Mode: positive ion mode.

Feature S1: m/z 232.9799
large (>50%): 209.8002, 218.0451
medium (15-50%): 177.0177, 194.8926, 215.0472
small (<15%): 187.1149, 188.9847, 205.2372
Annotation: Reads as inorganic or metal-containing ion. A better scan would help confirm this. Retention 940 s. Collision energy 35.

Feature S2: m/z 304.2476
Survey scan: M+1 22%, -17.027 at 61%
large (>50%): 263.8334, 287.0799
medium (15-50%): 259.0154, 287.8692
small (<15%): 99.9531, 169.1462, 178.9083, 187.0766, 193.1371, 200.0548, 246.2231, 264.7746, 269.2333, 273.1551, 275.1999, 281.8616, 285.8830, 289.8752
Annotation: Best ion formula, uncertain: C16H34NO4+. Another ion of the same compound would help confirm this. Some main peaks are unassigned, so the spectrum may be mixed. Retention 913 s. Collision energy 35.

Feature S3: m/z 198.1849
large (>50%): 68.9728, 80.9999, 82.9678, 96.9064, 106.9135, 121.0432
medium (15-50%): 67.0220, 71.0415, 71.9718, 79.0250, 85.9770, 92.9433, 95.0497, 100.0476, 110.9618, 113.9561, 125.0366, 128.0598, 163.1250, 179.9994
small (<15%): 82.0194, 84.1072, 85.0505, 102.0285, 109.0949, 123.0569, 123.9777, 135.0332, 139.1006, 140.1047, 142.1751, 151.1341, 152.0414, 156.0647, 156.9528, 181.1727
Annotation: Best ion formula, uncertain: C12H24NO+. Some main peaks are unassigned, so the spectrum may be mixed. Retention 910 s. Collision energy 35.

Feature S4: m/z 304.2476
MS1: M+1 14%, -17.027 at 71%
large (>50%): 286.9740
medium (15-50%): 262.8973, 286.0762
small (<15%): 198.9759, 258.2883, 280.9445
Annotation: Best ion formula, uncertain: C16H34NO4+. Another ion of the same compound would help confirm this. Some main peaks are unassigned, so the spectrum may be mixed. Retention 930 s. Collision energy 35.

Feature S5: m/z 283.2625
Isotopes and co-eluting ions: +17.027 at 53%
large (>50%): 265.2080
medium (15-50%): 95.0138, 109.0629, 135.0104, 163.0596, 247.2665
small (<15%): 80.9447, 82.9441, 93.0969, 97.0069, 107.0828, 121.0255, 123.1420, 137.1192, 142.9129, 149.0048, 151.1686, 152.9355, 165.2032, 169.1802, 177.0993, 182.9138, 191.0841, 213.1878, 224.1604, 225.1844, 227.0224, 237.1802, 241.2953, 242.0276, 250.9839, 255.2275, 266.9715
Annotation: Best ion formula, uncertain: C18H35O2+. A better scan would help confirm this. Some main peaks are unassigned, so the spectrum may be mixed. Retention 921 s. Collision energy 35.

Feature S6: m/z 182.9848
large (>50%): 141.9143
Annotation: Reads as inorganic or metal-containing ion. The spectrum may be mixed. Retention 926 s. Collision energy 35.

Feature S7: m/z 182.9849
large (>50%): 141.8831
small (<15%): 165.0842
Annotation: Reads as inorganic or metal-containing ion. Retention 921 s. Collision energy 35.

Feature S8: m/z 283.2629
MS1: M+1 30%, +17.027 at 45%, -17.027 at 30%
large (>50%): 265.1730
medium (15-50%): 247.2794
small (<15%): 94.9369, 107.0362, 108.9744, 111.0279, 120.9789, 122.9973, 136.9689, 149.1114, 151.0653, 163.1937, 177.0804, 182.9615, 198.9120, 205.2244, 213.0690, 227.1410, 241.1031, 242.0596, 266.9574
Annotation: Best ion formula, uncertain: C18H35O2+. Some main peaks are unassigned, so the spectrum may be mixed. Retention 899 s. Collision energy 35.

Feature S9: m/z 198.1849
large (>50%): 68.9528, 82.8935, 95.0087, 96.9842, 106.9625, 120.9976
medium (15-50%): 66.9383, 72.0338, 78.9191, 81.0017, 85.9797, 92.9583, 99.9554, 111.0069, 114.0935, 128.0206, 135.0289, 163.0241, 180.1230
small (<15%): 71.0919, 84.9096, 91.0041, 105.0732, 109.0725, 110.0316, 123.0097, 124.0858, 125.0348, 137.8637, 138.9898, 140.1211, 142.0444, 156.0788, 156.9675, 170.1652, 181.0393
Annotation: Best ion formula, uncertain: C12H24NO+. Some main peaks are unassigned, so the spectrum may be mixed. Retention 933 s. Collision energy 35.

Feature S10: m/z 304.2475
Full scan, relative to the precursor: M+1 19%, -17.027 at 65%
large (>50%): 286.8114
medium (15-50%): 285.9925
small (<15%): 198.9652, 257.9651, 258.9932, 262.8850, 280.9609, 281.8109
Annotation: Best ion formula, uncertain: C16H34NO4+. Another ion of the same compound would help confirm this. Some main peaks are unassigned, so the spectrum may be mixed. Retention 928 s. Collision energy 35.

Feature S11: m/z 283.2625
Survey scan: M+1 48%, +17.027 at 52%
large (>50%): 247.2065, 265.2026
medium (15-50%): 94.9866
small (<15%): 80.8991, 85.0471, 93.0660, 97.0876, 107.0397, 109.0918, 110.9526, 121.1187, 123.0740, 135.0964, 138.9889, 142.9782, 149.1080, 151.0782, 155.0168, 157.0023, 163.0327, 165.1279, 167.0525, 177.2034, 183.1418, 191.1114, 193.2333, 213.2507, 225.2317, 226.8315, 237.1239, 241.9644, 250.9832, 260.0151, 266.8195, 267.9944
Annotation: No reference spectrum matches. No confident formula. Retention 923 s. Collision energy 35.

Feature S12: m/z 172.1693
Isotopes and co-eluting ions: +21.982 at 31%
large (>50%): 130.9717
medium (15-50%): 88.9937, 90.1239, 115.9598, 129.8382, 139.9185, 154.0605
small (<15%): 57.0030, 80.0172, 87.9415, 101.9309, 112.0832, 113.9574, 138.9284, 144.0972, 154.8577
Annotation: Best ion formula, uncertain: C10H22NO+. Some main peaks are unassigned, so the spectrum may be mixed. Retention 899 s. Collision energy 35.

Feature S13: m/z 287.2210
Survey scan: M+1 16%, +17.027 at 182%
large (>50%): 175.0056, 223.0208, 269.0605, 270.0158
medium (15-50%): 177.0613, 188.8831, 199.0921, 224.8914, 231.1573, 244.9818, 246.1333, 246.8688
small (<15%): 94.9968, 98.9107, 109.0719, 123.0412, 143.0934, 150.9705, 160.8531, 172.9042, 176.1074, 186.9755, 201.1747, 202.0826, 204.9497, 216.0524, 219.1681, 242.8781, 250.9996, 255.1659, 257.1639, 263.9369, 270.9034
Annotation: Best ion formula, uncertain: C16H31O4+. A better scan would help confirm this. Some main peaks are unassigned, so the spectrum may be mixed. Retention 933 s. Collision energy 35.

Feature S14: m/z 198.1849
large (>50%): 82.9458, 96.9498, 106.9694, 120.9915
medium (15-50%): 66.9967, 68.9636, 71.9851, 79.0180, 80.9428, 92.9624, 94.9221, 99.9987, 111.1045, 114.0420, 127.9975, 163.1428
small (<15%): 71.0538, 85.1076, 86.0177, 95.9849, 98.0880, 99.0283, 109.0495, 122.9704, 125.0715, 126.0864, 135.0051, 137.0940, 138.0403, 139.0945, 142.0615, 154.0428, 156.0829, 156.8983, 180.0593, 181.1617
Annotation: Best ion formula, uncertain: C12H24NO+. Some main peaks are unassigned, so the spectrum may be mixed. Retention 935 s. Collision energy 35.

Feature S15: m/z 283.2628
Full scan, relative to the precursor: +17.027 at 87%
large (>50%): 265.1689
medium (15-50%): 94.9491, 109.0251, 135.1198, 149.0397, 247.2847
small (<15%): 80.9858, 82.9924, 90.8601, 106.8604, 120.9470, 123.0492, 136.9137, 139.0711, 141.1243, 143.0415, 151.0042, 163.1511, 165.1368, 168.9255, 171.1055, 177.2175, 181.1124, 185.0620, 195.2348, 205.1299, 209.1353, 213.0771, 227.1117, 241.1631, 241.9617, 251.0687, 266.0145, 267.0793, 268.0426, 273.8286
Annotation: Best ion formula, uncertain: C18H35O2+. Some main peaks are unassigned, so the spectrum may be mixed. Retention 902 s. Collision energy 35.

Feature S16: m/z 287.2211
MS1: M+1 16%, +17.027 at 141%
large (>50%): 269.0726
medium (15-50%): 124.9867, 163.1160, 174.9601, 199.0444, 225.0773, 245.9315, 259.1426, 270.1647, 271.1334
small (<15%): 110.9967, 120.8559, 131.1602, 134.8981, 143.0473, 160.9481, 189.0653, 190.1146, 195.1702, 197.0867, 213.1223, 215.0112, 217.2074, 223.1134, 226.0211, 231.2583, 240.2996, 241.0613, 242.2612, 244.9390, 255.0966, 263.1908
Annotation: Best ion formula, uncertain: C16H31O4+. A better scan would help confirm this. Some main peaks are unassigned, so the spectrum may be mixed. Retention 930 s. Collision energy 35.

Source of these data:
Acquired on: LTQ-FT (Thermo Fisher Scientific)
Sample: a blank or control run
Project: LC-MS analysis of parsley
Accession: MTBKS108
